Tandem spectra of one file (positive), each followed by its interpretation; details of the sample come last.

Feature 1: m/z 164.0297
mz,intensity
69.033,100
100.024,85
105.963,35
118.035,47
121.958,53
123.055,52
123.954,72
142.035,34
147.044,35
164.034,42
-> No formula scored well. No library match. Retention time: 19 s.

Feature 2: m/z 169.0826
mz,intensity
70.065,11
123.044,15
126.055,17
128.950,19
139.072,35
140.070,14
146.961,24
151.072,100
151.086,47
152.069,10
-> Ion formula probably C5H9N6O+. Another ion of the same compound would help confirm this. Retention time: 32 s.

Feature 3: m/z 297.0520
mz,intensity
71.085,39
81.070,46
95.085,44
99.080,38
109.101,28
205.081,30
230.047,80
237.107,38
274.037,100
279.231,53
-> By mass alone: 99.080 C6H11O+, 95.085 C7H11+, 81.070 C6H9+, 71.085 C5H11+. No formula scored well. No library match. Retention time: 151 s.

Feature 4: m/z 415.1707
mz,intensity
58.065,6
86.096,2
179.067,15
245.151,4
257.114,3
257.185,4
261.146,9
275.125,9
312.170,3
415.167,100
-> By mass alone: 86.096 C5H12N+, 58.065 C3H8N+. Often a marker: 86.096 (leucine or isoleucine immonium); isomers are possible. No formula scored well. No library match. Retention time: 220 s.

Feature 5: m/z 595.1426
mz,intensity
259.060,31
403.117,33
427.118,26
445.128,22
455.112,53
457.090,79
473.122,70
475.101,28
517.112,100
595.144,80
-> Ion C30H27O13+, likely [M+H]+ of C30H26O13; structure open. Estimated probability 0.84. Retention time: 279 s.
Peak assignments: 259.060 C14H11O5+ | 403.117 C24H19O6+ | 427.118 C26H19O6+ | 445.128 C26H21O7+ | 455.112 C27H19O7+ | 457.090 C26H17O8+ | 473.122 C27H21O8+ | 475.101 C26H19O9+ | 517.112 C28H21O10+ (C2H6O3 lost) | 595.144 C30H27O13+ (precursor)

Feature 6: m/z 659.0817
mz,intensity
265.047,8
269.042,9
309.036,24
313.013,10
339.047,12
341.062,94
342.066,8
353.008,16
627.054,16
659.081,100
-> Ion formula probably C31H24NaO13S+. Another ion of the same compound would help confirm this. Estimated probability 0.55. Retention time: 282 s.
Peak assignments: 265.047 C14H10NaO4+ | 627.054 C30H20NaO12S+ (CH4O lost) | 659.081 C31H24NaO13S+ (precursor)

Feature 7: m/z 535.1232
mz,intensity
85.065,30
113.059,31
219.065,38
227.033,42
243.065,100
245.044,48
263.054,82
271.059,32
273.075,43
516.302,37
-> Ion formula probably C28H23O11+. A better scan would help confirm this. Estimated probability 0.76. Retention time: 316 s.
Peak assignments: 85.065 C5H9O+ | 113.059 C6H9O2+ | 219.065 C12H11O4+ | 227.033 C13H7O4+ | 243.065 C14H11O4+ | 245.044 C13H9O5+ | 263.054 C13H11O6+ | 271.059 C15H11O5+ | 273.075 C15H13O5+

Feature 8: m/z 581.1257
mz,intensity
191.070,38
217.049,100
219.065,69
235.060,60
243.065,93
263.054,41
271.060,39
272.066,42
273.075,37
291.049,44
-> Ranked ion formulas (unconfirmed): C29H25O13+ (95% of fragment height). If C29H25O13+: fragment formulas: 291.049 C14H11O7+, 273.075 C15H13O5+, 271.060 C15H11O5+, 263.054 C13H11O6+, 243.065 C14H11O4+, 235.060 C12H11O5+, 219.065 C12H11O4+, 217.049 C12H9O4+, 191.070 C11H11O3+. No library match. Retention time: 321 s.

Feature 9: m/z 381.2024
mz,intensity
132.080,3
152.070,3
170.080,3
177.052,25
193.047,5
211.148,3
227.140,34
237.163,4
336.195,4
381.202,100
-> Ion formula probably C22H30NaO4+. Estimated probability 0.69. Retention time: 359 s.
Chance of each structure for C22H30O4 [M+Na]+: 25% Canrenoic acid, CC12CCC(=O)C=C1C=CC1C2CCC2(C)C1CCC2(O)CCC(=O)O | 75% other
Peak assignments: 177.052 C8H10NaO3+ | 193.047 C8H10NaO4+ | 211.148 C16H19+ | 227.140 C14H20NaO+ | 237.163 C18H21+ | 381.202 C22H30NaO4+ (precursor)

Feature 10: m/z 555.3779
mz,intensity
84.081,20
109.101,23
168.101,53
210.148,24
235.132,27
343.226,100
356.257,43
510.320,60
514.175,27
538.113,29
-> Ion formula probably C33H51N2O5+. Estimated probability 0.72. Retention time: 395 s.
Peak assignments: 84.081 C5H10N+ | 109.101 C8H13+ | 168.101 C9H14NO2+ | 210.148 C12H20NO2+ | 235.132 C14H19O3+ | 343.226 C22H31O3+ | 356.257 C23H34NO2+ | 510.320 C31H44NO5+ (C2H7N lost)

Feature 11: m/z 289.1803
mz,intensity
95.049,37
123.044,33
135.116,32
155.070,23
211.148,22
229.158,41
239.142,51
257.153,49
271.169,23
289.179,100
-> Ion formula probably C18H25O3+. A better scan would help confirm this. Estimated probability 0.54. Retention time: 429 s.
Chance of each structure for C18H24O3 [M+H]+: 17% prosolanapyrone I, CC=CC=CCCCCC=Cc1cc(OC)c(C)c(=O)o1 | 83% other
Peak assignments: 95.049 C6H7O+ | 123.044 C7H7O2+ | 135.116 C10H15+ | 155.070 C8H11O3+ | 211.148 C16H19+ (C2H6O3 lost) | 229.158 C16H21O+ (C2H4O2 lost) | 239.142 C17H19O+ (CH6O2 lost) | 257.153 C17H21O2+ (CH4O lost) | 271.169 C18H23O2+ (H2O lost) | 289.179 C18H25O3+ (precursor)

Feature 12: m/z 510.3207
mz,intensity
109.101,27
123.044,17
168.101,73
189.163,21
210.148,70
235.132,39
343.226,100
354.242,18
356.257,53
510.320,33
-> Ion formula probably C31H44NO5+. Estimated probability 0.79. Retention time: 439 s.
Peak assignments: 109.101 C8H13+ | 123.044 C7H7O2+ | 168.101 C9H14NO2+ | 189.163 C14H21+ | 210.148 C12H20NO2+ | 235.132 C14H19O3+ | 343.226 C22H31O3+ | 354.242 C23H32NO2+ | 356.257 C23H34NO2+ | 510.320 C31H44NO5+ (precursor)

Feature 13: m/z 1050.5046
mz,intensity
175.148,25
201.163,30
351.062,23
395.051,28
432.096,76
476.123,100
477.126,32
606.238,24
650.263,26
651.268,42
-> No formula scored well. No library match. Retention time: 469 s.

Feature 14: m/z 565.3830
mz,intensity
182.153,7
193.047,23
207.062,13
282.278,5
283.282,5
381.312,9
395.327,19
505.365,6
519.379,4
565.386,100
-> Ion formula probably C34H54NaO5+. Another ion of the same compound would help confirm this. Estimated probability 0.90. Retention time: 482 s.
Peak assignments: 193.047 C8H10NaO4+ | 207.062 C9H12NaO4+ | 381.312 C25H42NaO+ | 395.327 C26H44NaO+ | 505.365 C32H50NaO3+ (C2H4O2 lost) | 519.379 C33H52NaO3+ (CH2O2 lost) | 565.386 C34H54NaO5+ (precursor)

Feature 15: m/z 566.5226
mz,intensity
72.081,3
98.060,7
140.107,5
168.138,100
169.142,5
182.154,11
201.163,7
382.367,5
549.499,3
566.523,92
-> Ranked ion formulas (unconfirmed): C34H68N3O3+ (88% of fragment height). The first would be C34H67N3O3 as [M+H]+. If C34H68N3O3+: assigned ions: 382.367 C24H48NO2+, 201.163 C15H21+, 182.154 C11H20NO+, 168.138 C10H18NO+, 140.107 C8H14NO+, 98.060 C5H8NO+. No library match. Retention time: 496 s.

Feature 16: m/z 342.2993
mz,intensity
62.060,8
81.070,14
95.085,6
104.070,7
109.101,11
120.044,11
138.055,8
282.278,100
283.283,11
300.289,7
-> Ion C20H40NO3+, likely [M+H]+ of C20H39NO3; structure open. A better scan would help confirm this. Estimated probability 0.83. Retention time: 498 s.
Chance of each structure for C20H39NO3 [M+H]+: 20% 2-(hexadecanoylamino)ethyl acetate, CCCCCCCCCCCCCCCC(=O)NCCOC(C)=O | 80% other
Peak assignments: 62.060 C2H8NO+ | 81.070 C6H9+ | 95.085 C7H11+ | 104.070 C4H10NO2+ | 109.101 C8H13+ | 282.278 C18H36NO+ (C2H4O2 lost) | 300.289 C18H38NO2+ (C2H2O lost)

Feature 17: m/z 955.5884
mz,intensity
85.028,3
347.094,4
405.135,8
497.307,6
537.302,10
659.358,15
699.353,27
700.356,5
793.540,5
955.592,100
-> By mass alone: 85.028 C4H5O2+. No formula scored well. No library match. Retention time: 527 s.

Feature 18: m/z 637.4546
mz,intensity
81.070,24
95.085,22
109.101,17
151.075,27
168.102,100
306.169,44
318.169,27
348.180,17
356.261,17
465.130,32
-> By mass alone: 151.075 C9H11O2+, 109.101 C8H13+, 95.085 C7H11+, 81.070 C6H9+. No formula scored well. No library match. Retention time: 571 s.

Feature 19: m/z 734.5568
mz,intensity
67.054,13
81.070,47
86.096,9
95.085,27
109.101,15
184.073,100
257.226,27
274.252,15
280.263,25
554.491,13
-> By mass alone: 109.101 C8H13+, 95.085 C7H11+, 86.096 C5H12N+, 81.070 C6H9+, 67.054 C5H7+. No formula scored well. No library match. Retention time: 586 s.

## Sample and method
Species: Alternaria
MS platform: Q Exactive
Study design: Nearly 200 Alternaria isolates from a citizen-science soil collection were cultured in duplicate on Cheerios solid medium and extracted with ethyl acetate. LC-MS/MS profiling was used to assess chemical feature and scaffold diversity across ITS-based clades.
Time: 3 weeks
Material: fungal culture extract
Extract: ethyl acetate
Method: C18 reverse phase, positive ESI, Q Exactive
Study: Chemical and Genetic Fungal Diversity
